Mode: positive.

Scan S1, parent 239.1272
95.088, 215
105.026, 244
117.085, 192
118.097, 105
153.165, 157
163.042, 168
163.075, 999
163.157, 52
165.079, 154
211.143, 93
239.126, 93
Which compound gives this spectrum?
The ion is C13H19O4+. A better scan would help confirm this. It comes off at 6.1 min.

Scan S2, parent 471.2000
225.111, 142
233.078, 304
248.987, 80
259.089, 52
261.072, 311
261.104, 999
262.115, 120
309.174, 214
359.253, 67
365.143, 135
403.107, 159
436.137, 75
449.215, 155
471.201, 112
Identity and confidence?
Best ion formula, uncertain: C24H32NaO8+. A better scan would help confirm this. Some main peaks are unassigned, so the spectrum may be mixed. It comes off at 5.6 min.

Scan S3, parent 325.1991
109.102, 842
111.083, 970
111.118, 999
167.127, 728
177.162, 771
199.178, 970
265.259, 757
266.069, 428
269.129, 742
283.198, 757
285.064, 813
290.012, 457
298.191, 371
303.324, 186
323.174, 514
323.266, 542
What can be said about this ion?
Losses from the precursor: HCN to 298.191. By mass alone: 111.118 C8H15+, 109.102 C8H13+. Formula: undetermined. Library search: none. It comes off at 5.5 min.

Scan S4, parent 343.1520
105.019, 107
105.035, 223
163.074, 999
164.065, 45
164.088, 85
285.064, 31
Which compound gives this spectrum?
[M+H]+ of C20H22O5; best candidate, uncertain: Di(propylene glycol) dibenzoate, CC(COCC(C)OC(=O)c1ccccc1)OC(=O)c1ccccc1. A better scan would help confirm this. Confidence 0.57. It comes off at 6.1 min.
Structure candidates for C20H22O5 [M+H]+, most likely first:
- Di(propylene glycol) dibenzoate, CC(COCC(C)OC(=O)c1ccccc1)OC(=O)c1ccccc1: 0.57
- 2-(2-benzoyloxypropoxy)propyl benzoate, CC(COC(=O)c1ccccc1)OCC(C)OC(=O)c1ccccc1: 0.10
- 3-(3-benzoyloxypropoxy)propyl benzoate, O=C(OCCCOCCCOC(=O)c1ccccc1)c1ccccc1: 0.09
- 2-(1-benzoyloxypropan-2-yloxy)propyl benzoate, CC(COC(=O)c1ccccc1)OC(C)COC(=O)c1ccccc1: 0.08
- other: 0.16

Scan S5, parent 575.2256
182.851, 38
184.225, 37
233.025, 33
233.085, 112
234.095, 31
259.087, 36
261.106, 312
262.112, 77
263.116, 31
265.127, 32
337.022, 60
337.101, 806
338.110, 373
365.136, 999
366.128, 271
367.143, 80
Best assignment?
C31H36NaO9+; most likely C31H36O9 as [M+Na]+. No structure assigned. A better scan would help confirm this. Confidence 0.74. It comes off at 6.1 min.

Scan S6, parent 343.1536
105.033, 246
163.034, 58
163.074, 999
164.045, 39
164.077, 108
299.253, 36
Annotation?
Assigned ions: 163.074 C10H11O2+, 105.033 C7H5O+. [M+H]+ of C20H22O5; best candidate, uncertain: Di(propylene glycol) dibenzoate, CC(COCC(C)OC(=O)c1ccccc1)OC(=O)c1ccccc1. Class: Benzene and substituted derivatives. Confidence 0.60. It comes off at 6.1 min.
Structure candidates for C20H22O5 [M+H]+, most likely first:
- Di(propylene glycol) dibenzoate, CC(COCC(C)OC(=O)c1ccccc1)OC(=O)c1ccccc1: 0.60
- 2-(2-benzoyloxypropoxy)propyl benzoate, CC(COC(=O)c1ccccc1)OCC(C)OC(=O)c1ccccc1: 0.11
- 3-(3-benzoyloxypropoxy)propyl benzoate, O=C(OCCCOCCCOC(=O)c1ccccc1)c1ccccc1: 0.10
- 2-(1-benzoyloxypropan-2-yloxy)propyl benzoate, CC(COC(=O)c1ccccc1)OC(C)COC(=O)c1ccccc1: 0.09
- other: 0.10

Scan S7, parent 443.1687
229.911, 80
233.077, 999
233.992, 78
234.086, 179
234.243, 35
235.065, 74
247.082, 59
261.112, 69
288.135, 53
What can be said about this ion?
Best ion formula, uncertain: C22H28NaO8+. A better scan would help confirm this. Confidence 0.84. It comes off at 5.7 min.

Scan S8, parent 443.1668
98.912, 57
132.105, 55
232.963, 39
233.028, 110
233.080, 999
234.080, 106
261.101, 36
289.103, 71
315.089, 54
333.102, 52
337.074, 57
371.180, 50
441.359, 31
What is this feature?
Best ion formula, uncertain: C22H28NaO8+. A better scan would help confirm this. Confidence 0.89. It comes off at 5.6 min.

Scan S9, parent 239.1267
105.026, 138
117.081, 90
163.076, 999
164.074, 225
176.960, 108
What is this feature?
Best ion formula, uncertain: C13H19O4+. Confidence 0.52. It comes off at 6.0 min.

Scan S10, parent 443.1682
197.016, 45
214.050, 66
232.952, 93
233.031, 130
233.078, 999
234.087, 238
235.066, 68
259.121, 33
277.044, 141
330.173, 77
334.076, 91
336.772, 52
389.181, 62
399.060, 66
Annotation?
The ion is C22H28NaO8+. A better scan would help confirm this. Confidence 0.94. It comes off at 5.8 min.

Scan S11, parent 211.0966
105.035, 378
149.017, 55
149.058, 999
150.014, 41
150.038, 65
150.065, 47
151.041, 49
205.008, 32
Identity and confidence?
The ion is C11H15O4+. A better scan would help confirm this. Some main peaks are unassigned, so the spectrum may be mixed. It comes off at 6.0 min.

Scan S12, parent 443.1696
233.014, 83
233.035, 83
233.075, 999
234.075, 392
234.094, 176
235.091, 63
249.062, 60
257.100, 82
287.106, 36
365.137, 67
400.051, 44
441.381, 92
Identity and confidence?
Best ion formula, uncertain: C22H28NaO8+. A better scan would help confirm this. Some main peaks are unassigned, so the spectrum may be mixed. It comes off at 5.9 min.

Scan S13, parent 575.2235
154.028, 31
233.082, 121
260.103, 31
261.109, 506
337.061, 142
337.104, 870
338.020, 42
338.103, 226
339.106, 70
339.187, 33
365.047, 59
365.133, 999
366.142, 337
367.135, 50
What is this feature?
Main product ions: 365.133 C20H22NaO5+, 233.082 C13H13O4+. C31H36NaO9+; most likely C31H36O9 as [M+Na]+. No structure assigned. Confidence 0.78. It comes off at 6.0 min.

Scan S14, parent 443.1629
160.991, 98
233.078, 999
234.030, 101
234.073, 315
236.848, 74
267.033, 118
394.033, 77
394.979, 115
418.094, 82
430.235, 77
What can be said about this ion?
Best ion formula, uncertain: C22H28NaO8+. A better scan would help confirm this. Confidence 0.81. It comes off at 5.7 min.

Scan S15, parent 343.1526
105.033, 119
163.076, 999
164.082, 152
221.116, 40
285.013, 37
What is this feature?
Fragment formulas: 163.076 C10H11O2+, 105.033 C7H5O+. [M+H]+ of C20H22O5; best candidate, uncertain: Di(propylene glycol) dibenzoate, CC(COCC(C)OC(=O)c1ccccc1)OC(=O)c1ccccc1. Class: Benzene and substituted derivatives. Confidence 0.60. It comes off at 6.0 min.
Structure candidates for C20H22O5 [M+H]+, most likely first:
- Di(propylene glycol) dibenzoate, CC(COCC(C)OC(=O)c1ccccc1)OC(=O)c1ccccc1: 0.60
- 2-(2-benzoyloxypropoxy)propyl benzoate, CC(COC(=O)c1ccccc1)OCC(C)OC(=O)c1ccccc1: 0.11
- 3-(3-benzoyloxypropoxy)propyl benzoate, O=C(OCCCOCCCOC(=O)c1ccccc1)c1ccccc1: 0.10
- 2-(1-benzoyloxypropan-2-yloxy)propyl benzoate, CC(COC(=O)c1ccccc1)OC(C)COC(=O)c1ccccc1: 0.09
- other: 0.10

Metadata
Acquired on: maXis
Study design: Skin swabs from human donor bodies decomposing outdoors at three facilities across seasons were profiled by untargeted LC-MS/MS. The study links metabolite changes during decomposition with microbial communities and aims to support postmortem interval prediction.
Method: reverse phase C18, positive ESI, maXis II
Run type: blank
Title: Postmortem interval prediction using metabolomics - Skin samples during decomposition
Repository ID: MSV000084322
